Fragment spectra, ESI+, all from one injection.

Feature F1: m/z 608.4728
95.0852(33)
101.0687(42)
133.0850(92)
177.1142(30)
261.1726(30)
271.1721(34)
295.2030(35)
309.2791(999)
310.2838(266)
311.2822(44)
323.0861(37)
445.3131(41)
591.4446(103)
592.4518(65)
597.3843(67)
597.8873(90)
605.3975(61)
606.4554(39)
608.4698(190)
Likely formula C32H62O9 ([M+NH4]+, ion C32H66NO9+). This scan alone may not settle the call. It comes off at 7.6 min.
Candidates for C32H62O9 [M+NH4]+, with the chance of each: CCCCCCCCC=CCCCCCCCC(=O)OCCOCCOCCOCCOCCOCCOCCO (in silico) 0.15; other 0.85
Fragment ions: 608.4698: C32H66NO9+ (precursor); 591.4446: C32H63O9+ (loss of NH3); 309.2791: C20H37O2+

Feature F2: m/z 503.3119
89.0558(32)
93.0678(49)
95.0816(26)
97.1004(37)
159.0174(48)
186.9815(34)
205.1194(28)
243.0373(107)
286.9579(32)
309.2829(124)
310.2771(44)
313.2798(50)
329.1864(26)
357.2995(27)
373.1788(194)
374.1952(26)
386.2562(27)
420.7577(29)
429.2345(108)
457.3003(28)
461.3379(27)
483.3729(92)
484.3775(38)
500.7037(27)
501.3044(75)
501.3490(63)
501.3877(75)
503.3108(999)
Low-mass fragments fit 97.1004 C7H13+. No formula scored well. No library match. It comes off at 7.6 min.

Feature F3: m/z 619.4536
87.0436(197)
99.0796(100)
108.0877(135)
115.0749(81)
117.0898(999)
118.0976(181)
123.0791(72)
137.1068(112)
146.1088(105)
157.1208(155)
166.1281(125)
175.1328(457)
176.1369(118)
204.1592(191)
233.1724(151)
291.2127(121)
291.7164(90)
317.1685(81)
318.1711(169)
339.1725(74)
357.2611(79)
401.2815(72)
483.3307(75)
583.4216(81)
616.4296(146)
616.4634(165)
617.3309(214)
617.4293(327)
Low-mass fragments fit 137.1068 C8H13N2+, 118.0976 C4H12N3O+, 87.0436 C4H7O2+. No formula scored well. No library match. It comes off at 7.6 min.

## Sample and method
Organism or sample type: Homo sapiens
MS platform: maXis
Material: feces
Dataset: Danone fermentation study
